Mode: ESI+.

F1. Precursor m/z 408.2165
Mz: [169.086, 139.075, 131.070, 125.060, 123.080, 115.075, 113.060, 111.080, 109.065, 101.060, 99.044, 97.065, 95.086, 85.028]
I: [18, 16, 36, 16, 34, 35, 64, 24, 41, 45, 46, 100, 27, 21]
Ranked ion formulas (unconfirmed): C25H30NO4+ 0.79; C17H34N3O6S+ 0.11. Under C25H30NO4+: fragment formulas: 115.075 C6H11O2+, 113.060 C6H9O2+, 111.080 C7H11O+, 109.065 C7H9O+, 101.060 C5H9O2+, 99.044 C5H7O2+, 97.065 C6H9O+, 95.086 C7H11+, 85.028 C4H5O2+. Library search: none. RT 3.9 min.

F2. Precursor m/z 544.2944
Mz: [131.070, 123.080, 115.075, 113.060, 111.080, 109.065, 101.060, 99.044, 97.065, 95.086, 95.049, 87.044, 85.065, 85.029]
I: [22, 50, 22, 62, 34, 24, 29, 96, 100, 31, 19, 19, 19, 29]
Ranked ion formulas (unconfirmed): C27H46NO8S+ 0.56; C23H46NO13+ 0.08. Under C27H46NO8S+: assigned ions: 115.075 C6H11O2+, 113.060 C6H9O2+, 111.080 C7H11O+, 109.065 C7H9O+, 101.060 C5H9O2+, 99.044 C5H7O2+, 97.065 C6H9O+, 95.086 C7H11+, 95.049 C6H7O+, 87.044 C4H7O2+, 85.065 C5H9O+, 85.029 C4H5O2+. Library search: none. RT 4.2 min.

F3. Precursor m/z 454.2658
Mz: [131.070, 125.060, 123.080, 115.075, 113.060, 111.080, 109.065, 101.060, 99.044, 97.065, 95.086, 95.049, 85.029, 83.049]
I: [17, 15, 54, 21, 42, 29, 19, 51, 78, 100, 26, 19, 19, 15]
Best ion formula, uncertain: C20H40NO10+. (p = 0.60). RT 3.9 min.
Annotated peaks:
83.049 C5H7O+
85.029 C4H5O2+
95.049 C6H7O+
95.086 C7H11+
97.065 C6H9O+
99.044 C5H7O2+
101.060 C5H9O2+
109.065 C7H9O+
111.080 C7H11O+
113.060 C6H9O2+
115.075 C6H11O2+

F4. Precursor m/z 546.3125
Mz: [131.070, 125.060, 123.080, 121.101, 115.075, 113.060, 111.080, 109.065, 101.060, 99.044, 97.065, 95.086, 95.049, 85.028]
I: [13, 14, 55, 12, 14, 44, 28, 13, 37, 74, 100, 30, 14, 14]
Ranked ion formulas (unconfirmed): C23H48NO13+ 0.53. The first would be C23H44O13 as [M+NH4]+. Under C23H48NO13+: assigned ions: 115.075 C6H11O2+, 113.060 C6H9O2+, 111.080 C7H11O+, 109.065 C7H9O+, 101.060 C5H9O2+, 99.044 C5H7O2+, 97.065 C6H9O+, 95.086 C7H11+, 95.049 C6H7O+, 85.028 C4H5O2+. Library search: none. RT 4.0 min.

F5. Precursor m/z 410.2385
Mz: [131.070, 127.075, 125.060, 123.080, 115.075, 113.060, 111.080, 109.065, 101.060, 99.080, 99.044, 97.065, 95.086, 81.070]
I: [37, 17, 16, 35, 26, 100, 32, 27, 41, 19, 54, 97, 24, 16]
Ion C18H36NO9+, likely [M+NH4]+ of C18H32O9; structure open. (p = 0.89). RT 4.1 min.
Annotated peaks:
81.070 C6H9+
95.086 C7H11+
97.065 C6H9O+
99.044 C5H7O2+
99.080 C6H11O+
101.060 C5H9O2+
109.065 C7H9O+
111.080 C7H11O+
113.060 C6H9O2+
115.075 C6H11O2+

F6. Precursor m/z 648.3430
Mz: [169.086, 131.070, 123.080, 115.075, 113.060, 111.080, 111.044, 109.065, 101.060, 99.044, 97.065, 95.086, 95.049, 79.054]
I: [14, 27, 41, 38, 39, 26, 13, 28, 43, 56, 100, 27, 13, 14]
By mass alone: 115.075 C6H11O2+, 113.060 C6H9O2+, 111.080 C7H11O+, 111.044 C6H7O2+, 109.065 C7H9O+, 101.060 C5H9O2+, 99.044 C5H7O2+, 97.065 C6H9O+, 95.086 C7H11+, 95.049 C6H7O+, 79.054 C6H7+. Ranked ion formulas (unconfirmed): C27H54NO16+ 0.39. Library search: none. RT 4.1 min.

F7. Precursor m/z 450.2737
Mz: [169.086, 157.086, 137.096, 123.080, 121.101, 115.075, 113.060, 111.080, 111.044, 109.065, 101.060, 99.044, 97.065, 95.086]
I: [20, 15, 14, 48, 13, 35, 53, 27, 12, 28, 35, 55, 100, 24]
By mass alone: 157.086 C8H13O3+, 115.075 C6H11O2+, 113.060 C6H9O2+, 111.080 C7H11O+, 111.044 C6H7O2+, 109.065 C7H9O+, 101.060 C5H9O2+, 99.044 C5H7O2+, 97.065 C6H9O+, 95.086 C7H11+. Formula: undetermined. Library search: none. RT 4.2 min.

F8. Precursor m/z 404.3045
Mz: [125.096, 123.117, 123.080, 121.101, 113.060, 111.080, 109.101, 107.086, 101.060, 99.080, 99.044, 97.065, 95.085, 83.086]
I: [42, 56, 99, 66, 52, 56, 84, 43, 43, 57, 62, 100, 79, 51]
By mass alone: 113.060 C6H9O2+, 111.080 C7H11O+, 109.101 C8H13+, 107.086 C8H11+, 101.060 C5H9O2+, 99.080 C6H11O+, 99.044 C5H7O2+, 97.065 C6H9O+, 95.085 C7H11+, 83.086 C6H11+. Formula: undetermined. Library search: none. RT 4.3 min.

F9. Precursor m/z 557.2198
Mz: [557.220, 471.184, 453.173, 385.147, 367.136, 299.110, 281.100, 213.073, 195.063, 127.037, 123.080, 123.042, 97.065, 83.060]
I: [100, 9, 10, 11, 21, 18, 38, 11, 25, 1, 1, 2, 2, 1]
[M+Na]+ of C24H38O13; a weak lead is CC(O)CC(=O)OC(C)CC(=O)OC(C)CC(=O)OC(C)CC(=O)OC(C)CC(=O)OC(C)CC(=O)O or something close to it. Class: Carboxylic acids and derivatives. (p = 0.53). RT 4.0 min.
Chance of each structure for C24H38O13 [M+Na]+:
CC(O)CC(=O)OC(C)CC(=O)OC(C)CC(=O)OC(C)CC(=O)OC(C)CC(=O)OC(C)CC(=O)O 47%
not listed 53%
Annotated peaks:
97.065 C6H9O+
123.042 C5H8NaO2+
195.063 C8H12NaO4+
213.073 C8H14NaO5+
281.100 C12H18NaO6+
299.110 C12H20NaO7+
367.136 C16H24NaO8+
385.147 C16H26NaO9+
453.173 C20H30NaO10+
557.220 C24H38NaO13+ (precursor)

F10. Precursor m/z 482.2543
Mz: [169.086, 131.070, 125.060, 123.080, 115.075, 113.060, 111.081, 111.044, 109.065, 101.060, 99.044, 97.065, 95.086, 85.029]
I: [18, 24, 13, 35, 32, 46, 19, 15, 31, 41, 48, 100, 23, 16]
Ranked ion formulas (unconfirmed): C28H36NO6+ 0.82. Under C28H36NO6+: fragment formulas: 115.075 C6H11O2+, 113.060 C6H9O2+, 111.081 C7H11O+, 111.044 C6H7O2+, 109.065 C7H9O+, 101.060 C5H9O2+, 99.044 C5H7O2+, 97.065 C6H9O+, 95.086 C7H11+, 85.029 C4H5O2+. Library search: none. RT 4.1 min.

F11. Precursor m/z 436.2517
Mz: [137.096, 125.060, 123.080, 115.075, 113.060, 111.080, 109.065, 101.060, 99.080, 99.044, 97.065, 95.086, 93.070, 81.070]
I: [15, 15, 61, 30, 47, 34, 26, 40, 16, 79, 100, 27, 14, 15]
Ion C20H38NO9+, likely [M+NH4]+ of C20H34O9; structure open. (p = 0.87). RT 4.2 min.
Annotated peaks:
81.070 C6H9+
93.070 C7H9+
95.086 C7H11+
97.065 C6H9O+
99.044 C5H7O2+
99.080 C6H11O+
101.060 C5H9O2+
109.065 C7H9O+
111.080 C7H11O+
113.060 C6H9O2+
115.075 C6H11O2+

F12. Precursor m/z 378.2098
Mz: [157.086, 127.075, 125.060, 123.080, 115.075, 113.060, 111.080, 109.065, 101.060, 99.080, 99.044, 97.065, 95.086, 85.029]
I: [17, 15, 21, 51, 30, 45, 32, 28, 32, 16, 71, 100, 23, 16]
Ranked ion formulas (unconfirmed): C21H32NO3S+ 0.86. The first would be C21H31NO3S as [M+H]+. Under C21H32NO3S+: main product ions: 157.086 C8H13O3+, 115.075 C6H11O2+, 113.060 C6H9O2+, 111.080 C7H11O+, 109.065 C7H9O+, 101.060 C5H9O2+, 99.080 C6H11O+, 99.044 C5H7O2+, 97.065 C6H9O+, 95.086 C7H11+, 85.029 C4H5O2+. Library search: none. RT 3.9 min.

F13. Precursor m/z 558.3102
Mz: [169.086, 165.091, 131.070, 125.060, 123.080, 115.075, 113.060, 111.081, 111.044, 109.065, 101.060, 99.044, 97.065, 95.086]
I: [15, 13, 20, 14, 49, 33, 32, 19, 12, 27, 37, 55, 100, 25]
Ranked ion formulas (unconfirmed): C28H48NO8S+ 0.75. Under C28H48NO8S+: fragments: 165.091 C10H13O2+, 115.075 C6H11O2+, 113.060 C6H9O2+, 111.081 C7H11O+, 111.044 C6H7O2+, 109.065 C7H9O+, 101.060 C5H9O2+, 99.044 C5H7O2+, 97.065 C6H9O+, 95.086 C7H11+. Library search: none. RT 3.9 min.

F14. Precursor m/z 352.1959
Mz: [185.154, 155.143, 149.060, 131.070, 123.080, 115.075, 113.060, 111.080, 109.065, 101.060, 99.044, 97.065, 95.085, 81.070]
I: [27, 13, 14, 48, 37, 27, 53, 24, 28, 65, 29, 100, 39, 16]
Ion C15H30NO8+, likely [M+NH4]+ of C15H26O8; structure open. (p = 0.88). RT 4.4 min.
Annotated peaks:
81.070 C6H9+
95.085 C7H11+
97.065 C6H9O+
99.044 C5H7O2+
101.060 C5H9O2+
109.065 C7H9O+
111.080 C7H11O+
113.060 C6H9O2+
115.075 C6H11O2+
149.060 C9H9O2+
155.143 C10H19O+
185.154 C11H21O2+

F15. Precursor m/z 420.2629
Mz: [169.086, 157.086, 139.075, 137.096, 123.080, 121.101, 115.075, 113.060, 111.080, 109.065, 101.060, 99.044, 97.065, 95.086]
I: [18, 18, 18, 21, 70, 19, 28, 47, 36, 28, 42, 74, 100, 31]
By mass alone: 157.086 C8H13O3+, 115.075 C6H11O2+, 113.060 C6H9O2+, 111.080 C7H11O+, 109.065 C7H9O+, 101.060 C5H9O2+, 99.044 C5H7O2+, 97.065 C6H9O+, 95.086 C7H11+. Formula: undetermined. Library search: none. RT 4.4 min.

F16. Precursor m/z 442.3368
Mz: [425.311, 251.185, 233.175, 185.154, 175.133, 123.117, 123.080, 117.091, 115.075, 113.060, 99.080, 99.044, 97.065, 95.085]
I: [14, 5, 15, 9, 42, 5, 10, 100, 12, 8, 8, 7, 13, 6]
Likely PPG (7), CC(O)COC(C)COC(C)COC(C)COC(C)COC(C)COC(C)CO or a close isomer (C21H44O8, [M+NH4]+). Class: Organooxygen compounds. (p = 0.77). RT 4.4 min.
Chance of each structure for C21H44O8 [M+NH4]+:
PPG (7), CC(O)COC(C)COC(C)COC(C)COC(C)COC(C)COC(C)CO 42%
OCCCOCCCOCCCOCCCOCCCOCCCOCCCO 10%
CC(O)COCC(C)OCC(C)OCC(C)OCC(C)OCC(C)OCC(C)O 7%
not listed 41%
Annotated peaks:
95.085 C7H11+
97.065 C6H9O+
99.044 C5H7O2+
99.080 C6H11O+
113.060 C6H9O2+
115.075 C6H11O2+
117.091 C6H13O2+
175.133 C9H19O3+
185.154 C11H21O2+
233.175 C12H25O4+
251.185 C12H27O5+
425.311 C21H45O8+

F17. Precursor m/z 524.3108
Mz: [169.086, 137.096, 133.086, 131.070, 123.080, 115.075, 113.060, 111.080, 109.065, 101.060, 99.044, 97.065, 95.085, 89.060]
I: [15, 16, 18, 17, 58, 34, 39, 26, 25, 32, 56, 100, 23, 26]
By mass alone: 133.086 C6H13O3+, 115.075 C6H11O2+, 113.060 C6H9O2+, 111.080 C7H11O+, 109.065 C7H9O+, 101.060 C5H9O2+, 99.044 C5H7O2+, 97.065 C6H9O+, 95.085 C7H11+, 89.060 C4H9O2+. Possible markers: 133.086 (polyethylene glycol unit), 89.060 (polyethylene glycol unit). Formula: undetermined. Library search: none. RT 4.2 min.

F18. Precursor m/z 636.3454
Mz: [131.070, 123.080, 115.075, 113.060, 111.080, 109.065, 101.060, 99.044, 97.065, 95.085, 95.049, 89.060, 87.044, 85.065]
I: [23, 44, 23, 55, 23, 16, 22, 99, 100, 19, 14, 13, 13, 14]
By mass alone: 115.075 C6H11O2+, 113.060 C6H9O2+, 111.080 C7H11O+, 109.065 C7H9O+, 101.060 C5H9O2+, 99.044 C5H7O2+, 97.065 C6H9O+, 95.085 C7H11+, 95.049 C6H7O+, 89.060 C4H9O2+, 87.044 C4H7O2+, 85.065 C5H9O+. Ranked ion formulas (unconfirmed): C37H51NO6P+ 0.11. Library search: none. RT 4.1 min.

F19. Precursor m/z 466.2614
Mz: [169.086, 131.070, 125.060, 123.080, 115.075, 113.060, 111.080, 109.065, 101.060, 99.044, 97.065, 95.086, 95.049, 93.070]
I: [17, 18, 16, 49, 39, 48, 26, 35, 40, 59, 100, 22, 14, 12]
Ranked ion formulas (unconfirmed): C25H40NO5S+ 0.58. Under C25H40NO5S+: assigned ions: 115.075 C6H11O2+, 113.060 C6H9O2+, 111.080 C7H11O+, 109.065 C7H9O+, 101.060 C5H9O2+, 99.044 C5H7O2+, 97.065 C6H9O+, 95.086 C7H11+, 95.049 C6H7O+, 93.070 C7H9+. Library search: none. RT 4.1 min.

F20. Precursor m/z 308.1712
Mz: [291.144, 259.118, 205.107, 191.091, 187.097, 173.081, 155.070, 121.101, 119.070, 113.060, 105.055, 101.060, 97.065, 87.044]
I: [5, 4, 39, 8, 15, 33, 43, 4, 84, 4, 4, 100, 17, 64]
[M+NH4]+ of C13H22O7; best candidate, uncertain: COC(=O)CC(C)OC(=O)CC(C)OC(=O)CC(C)O. (p = 0.51). RT 4.1 min.
Chance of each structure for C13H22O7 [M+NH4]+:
COC(=O)CC(C)OC(=O)CC(C)OC(=O)CC(C)O 51%
not listed 49%
Annotated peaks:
87.044 C4H7O2+
97.065 C6H9O+
101.060 C5H9O2+
105.055 C4H9O3+
113.060 C6H9O2+
119.070 C5H11O3+
155.070 C8H11O3+
173.081 C8H13O4+
187.097 C9H15O4+
191.091 C8H15O5+
205.107 C9H17O5+
259.118 C12H19O6+
291.144 C13H23O7+

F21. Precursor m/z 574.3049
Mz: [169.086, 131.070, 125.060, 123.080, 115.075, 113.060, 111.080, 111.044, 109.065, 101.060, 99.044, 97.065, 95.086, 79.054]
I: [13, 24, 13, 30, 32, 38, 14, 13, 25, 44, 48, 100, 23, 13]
Ranked ion formulas (unconfirmed): C28H48NO9S+ 0.78. Under C28H48NO9S+: main product ions: 115.075 C6H11O2+, 113.060 C6H9O2+, 111.080 C7H11O+, 111.044 C6H7O2+, 109.065 C7H9O+, 101.060 C5H9O2+, 99.044 C5H7O2+, 97.065 C6H9O+, 95.086 C7H11+, 79.054 C6H7+. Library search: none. RT 3.9 min.

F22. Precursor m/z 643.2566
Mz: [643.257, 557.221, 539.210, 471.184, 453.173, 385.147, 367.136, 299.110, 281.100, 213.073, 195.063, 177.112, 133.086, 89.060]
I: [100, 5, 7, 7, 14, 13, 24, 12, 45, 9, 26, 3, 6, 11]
[M+Na]+ of C28H44O15, probably CC(O)CC(=O)OC(C)CC(=O)OC(C)CC(=O)OC(C)CC(=O)OC(C)CC(=O)OC(C)CC(=O)OC(C)CC(=O)O. Class: Carboxylic acids and derivatives. (p = 0.78). RT 4.2 min.
Chance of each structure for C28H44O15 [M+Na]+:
CC(O)CC(=O)OC(C)CC(=O)OC(C)CC(=O)OC(C)CC(=O)OC(C)CC(=O)OC(C)CC(=O)OC(C)CC(=O)O 78%
not listed 22%
Annotated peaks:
89.060 C4H9O2+
133.086 C6H13O3+ (piece *C(C)OC(=O)CC(C)O)
177.112 C8H17O4+
195.063 C8H12NaO4+
213.073 C8H14NaO5+
281.100 C12H18NaO6+
299.110 C12H20NaO7+
367.136 C16H24NaO8+
385.147 C16H26NaO9+
453.173 C20H30NaO10+
471.184 C20H32NaO11+
539.210 C24H36NaO12+
643.257 C28H44NaO15+ (precursor)

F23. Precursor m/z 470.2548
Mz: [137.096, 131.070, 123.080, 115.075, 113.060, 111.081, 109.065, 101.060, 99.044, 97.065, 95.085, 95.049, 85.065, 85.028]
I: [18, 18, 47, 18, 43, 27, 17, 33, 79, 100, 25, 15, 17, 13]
Ranked ion formulas (unconfirmed): C27H36NO6+ 0.52. Under C27H36NO6+: assigned ions: 115.075 C6H11O2+, 113.060 C6H9O2+, 111.081 C7H11O+, 109.065 C7H9O+, 101.060 C5H9O2+, 99.044 C5H7O2+, 97.065 C6H9O+, 95.085 C7H11+, 95.049 C6H7O+, 85.065 C5H9O+, 85.028 C4H5O2+. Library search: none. RT 4.3 min.

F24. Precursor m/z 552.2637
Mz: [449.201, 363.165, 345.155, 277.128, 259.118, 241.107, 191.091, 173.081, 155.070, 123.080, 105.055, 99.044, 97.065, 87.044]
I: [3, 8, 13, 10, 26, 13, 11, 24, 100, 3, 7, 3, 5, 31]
[M+NH4]+ of C24H38O13, probably CC(O)CC(=O)OC(C)CC(=O)OC(C)CC(=O)OC(C)CC(=O)OC(C)CC(=O)OC(C)CC(=O)O. (p = 0.76). RT 4.0 min.
Chance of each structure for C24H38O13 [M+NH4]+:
CC(O)CC(=O)OC(C)CC(=O)OC(C)CC(=O)OC(C)CC(=O)OC(C)CC(=O)OC(C)CC(=O)O 76%
not listed 24%
Annotated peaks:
87.044 C4H7O2+
97.065 C6H9O+
105.055 C4H9O3+
155.070 C8H11O3+
173.081 C8H13O4+
191.091 C8H15O5+
241.107 C12H17O5+
259.118 C12H19O6+
277.128 C12H21O7+
345.155 C16H25O8+
363.165 C16H27O9+

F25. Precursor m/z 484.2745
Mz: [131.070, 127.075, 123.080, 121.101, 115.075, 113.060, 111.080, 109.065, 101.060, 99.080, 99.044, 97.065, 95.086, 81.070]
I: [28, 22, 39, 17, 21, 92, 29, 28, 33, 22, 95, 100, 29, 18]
Best ion formula, uncertain: C21H42NO11+. (p = 0.63). RT 4.2 min.
Annotated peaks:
81.070 C6H9+
95.086 C7H11+
97.065 C6H9O+
99.044 C5H7O2+
99.080 C6H11O+
101.060 C5H9O2+
109.065 C7H9O+
111.080 C7H11O+
113.060 C6H9O2+
115.075 C6H11O2+

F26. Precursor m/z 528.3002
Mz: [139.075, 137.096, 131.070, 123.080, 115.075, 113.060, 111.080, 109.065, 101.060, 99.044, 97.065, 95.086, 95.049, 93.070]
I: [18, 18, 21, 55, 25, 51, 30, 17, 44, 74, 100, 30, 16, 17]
By mass alone: 115.075 C6H11O2+, 113.060 C6H9O2+, 111.080 C7H11O+, 109.065 C7H9O+, 101.060 C5H9O2+, 99.044 C5H7O2+, 97.065 C6H9O+, 95.086 C7H11+, 95.049 C6H7O+, 93.070 C7H9+. Ranked ion formulas (unconfirmed): C27H46NO7S+ 0.38; C23H46NO12+ 0.12. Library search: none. RT 4.2 min.

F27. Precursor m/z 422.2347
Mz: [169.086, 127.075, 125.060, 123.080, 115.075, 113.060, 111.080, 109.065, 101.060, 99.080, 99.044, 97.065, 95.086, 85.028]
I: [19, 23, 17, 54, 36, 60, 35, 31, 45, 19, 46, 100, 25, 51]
By mass alone: 115.075 C6H11O2+, 113.060 C6H9O2+, 111.080 C7H11O+, 109.065 C7H9O+, 101.060 C5H9O2+, 99.080 C6H11O+, 99.044 C5H7O2+, 97.065 C6H9O+, 95.086 C7H11+, 85.028 C4H5O2+. Ranked ion formulas (unconfirmed): C23H36NO4S+ 0.12. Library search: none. RT 4.0 min.

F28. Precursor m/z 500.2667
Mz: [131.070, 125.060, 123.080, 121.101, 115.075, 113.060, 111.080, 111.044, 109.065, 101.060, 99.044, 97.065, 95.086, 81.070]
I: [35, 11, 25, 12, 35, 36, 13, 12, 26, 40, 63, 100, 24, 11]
By mass alone: 115.075 C6H11O2+, 113.060 C6H9O2+, 111.080 C7H11O+, 111.044 C6H7O2+, 109.065 C7H9O+, 101.060 C5H9O2+, 99.044 C5H7O2+, 97.065 C6H9O+, 95.086 C7H11+, 81.070 C6H9+. Ranked ion formulas (unconfirmed): C25H42NO7S+ 0.32. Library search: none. RT 3.9 min.

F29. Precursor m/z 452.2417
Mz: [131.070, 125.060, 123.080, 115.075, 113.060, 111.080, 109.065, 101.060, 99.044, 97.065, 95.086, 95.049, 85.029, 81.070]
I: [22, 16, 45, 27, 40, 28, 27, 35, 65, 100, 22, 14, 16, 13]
By mass alone: 115.075 C6H11O2+, 113.060 C6H9O2+, 111.080 C7H11O+, 109.065 C7H9O+, 101.060 C5H9O2+, 99.044 C5H7O2+, 97.065 C6H9O+, 95.086 C7H11+, 95.049 C6H7O+, 85.029 C4H5O2+, 81.070 C6H9+. Ranked ion formulas (unconfirmed): C20H39NO8P+ 0.15; C27H34NO5+ 0.13. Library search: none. RT 4.2 min.

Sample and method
Instrument: Q Exactive
Study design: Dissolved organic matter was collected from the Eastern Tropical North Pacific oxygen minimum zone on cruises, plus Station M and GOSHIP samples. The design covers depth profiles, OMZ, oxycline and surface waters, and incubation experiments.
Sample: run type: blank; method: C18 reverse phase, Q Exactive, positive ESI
Data set: Lab ETNP 2017 and 2018
